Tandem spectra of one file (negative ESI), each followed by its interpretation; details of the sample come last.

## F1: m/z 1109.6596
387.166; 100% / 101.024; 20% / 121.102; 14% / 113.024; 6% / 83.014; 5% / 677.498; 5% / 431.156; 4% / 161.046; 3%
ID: Best ion formula, uncertain: C54H97N2O21-. Energy setting: 27.5.
Assigned peaks: m/z 677.498 C35H69N2O10- | m/z 387.166 C18H27O9- | m/z 121.102 C9H13- | m/z 113.024 C5H5O3- | m/z 101.024 C4H5O3- | m/z 83.014 C4H3O2-

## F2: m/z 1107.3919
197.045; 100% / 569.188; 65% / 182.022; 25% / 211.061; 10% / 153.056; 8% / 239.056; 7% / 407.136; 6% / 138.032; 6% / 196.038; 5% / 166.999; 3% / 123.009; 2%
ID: Best ion formula, uncertain: C52H67O26-. Energy setting: 27.5.
Assigned peaks: m/z 407.136 C20H23O9- | m/z 239.056 C11H11O6- | m/z 211.061 C10H11O5- | m/z 197.045 C9H9O5- | m/z 182.022 C8H6O5-• | m/z 153.056 C8H9O3-

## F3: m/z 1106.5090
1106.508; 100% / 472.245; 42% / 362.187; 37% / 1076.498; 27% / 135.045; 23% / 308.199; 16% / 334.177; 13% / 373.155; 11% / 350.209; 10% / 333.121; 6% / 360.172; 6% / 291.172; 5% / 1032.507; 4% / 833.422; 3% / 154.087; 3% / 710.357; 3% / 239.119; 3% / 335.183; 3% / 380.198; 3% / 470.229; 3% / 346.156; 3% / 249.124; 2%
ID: Neutral losses: CH2O to 1076.498. Small ions: 154.087 C8H12NO2-. No formula scored well. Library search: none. Energy setting: 27.5.

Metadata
Source given for the study: Selaginella moellendorffii
Instrument: Q Exactive
Title: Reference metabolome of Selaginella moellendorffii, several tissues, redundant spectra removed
